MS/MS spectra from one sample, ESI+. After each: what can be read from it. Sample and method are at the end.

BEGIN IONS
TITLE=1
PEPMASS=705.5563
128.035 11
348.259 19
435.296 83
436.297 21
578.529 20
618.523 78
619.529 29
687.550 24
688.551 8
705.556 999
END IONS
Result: Losses from the precursor: H2O to 687.550. Fragments with one fitting formula: 128.035 C5H6NO3+. No formula scored well. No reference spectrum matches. Retention time: 637 s.

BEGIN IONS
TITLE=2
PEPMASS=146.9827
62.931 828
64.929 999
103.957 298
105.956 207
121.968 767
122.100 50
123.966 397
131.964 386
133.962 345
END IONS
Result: Likely inorganic or metal-containing ion. Estimated probability 0.80. Retention time: 698 s.

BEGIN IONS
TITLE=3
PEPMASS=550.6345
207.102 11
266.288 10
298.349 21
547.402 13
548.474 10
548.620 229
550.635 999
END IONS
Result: Likely inorganic or metal-containing ion. A better scan would help confirm this. Estimated probability 0.78. Retention time: 699 s.

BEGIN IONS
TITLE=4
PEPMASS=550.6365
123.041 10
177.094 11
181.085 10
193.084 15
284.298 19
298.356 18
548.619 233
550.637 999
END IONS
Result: Likely inorganic or metal-containing ion. Estimated probability 0.80. Retention time: 698 s.

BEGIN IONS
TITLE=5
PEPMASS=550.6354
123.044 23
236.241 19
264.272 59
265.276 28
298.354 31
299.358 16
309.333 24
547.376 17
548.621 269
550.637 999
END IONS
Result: Likely inorganic or metal-containing ion. A better scan would help confirm this. Estimated probability 0.78. Retention time: 688 s.

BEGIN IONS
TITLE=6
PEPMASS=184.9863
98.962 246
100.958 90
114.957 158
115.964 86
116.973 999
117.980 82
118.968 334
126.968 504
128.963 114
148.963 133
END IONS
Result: Likely inorganic or metal-containing ion. Estimated probability 0.80. Retention time: 733 s.

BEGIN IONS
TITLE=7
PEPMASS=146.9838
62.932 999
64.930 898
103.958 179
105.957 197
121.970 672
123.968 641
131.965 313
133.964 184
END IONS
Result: Likely inorganic or metal-containing ion. Estimated probability 0.80. Retention time: 665 s.

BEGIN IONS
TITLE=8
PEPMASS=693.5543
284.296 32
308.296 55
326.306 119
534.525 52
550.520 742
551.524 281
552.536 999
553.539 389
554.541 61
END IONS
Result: Ion formula C37H78N2O7P+; adduct and structure open. Estimated probability 0.98. Retention time: 732 s.
Peak formulas, by exact mass: m/z 550.520 C35H68NO3+ (C2H10NO4P lost); m/z 534.525 C35H68NO2+ (C2H10NO5P lost); m/z 326.306 C20H40NO2+; m/z 308.296 C20H38NO+

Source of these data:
Organism or sample type: Homo sapiens
Mass spectrometer: maXis
Time: time point 1
Material: saliva
Extract: methanol
Treatment: before tooth brushing
Project: SEED - Saliva Metabolomics
MassIVE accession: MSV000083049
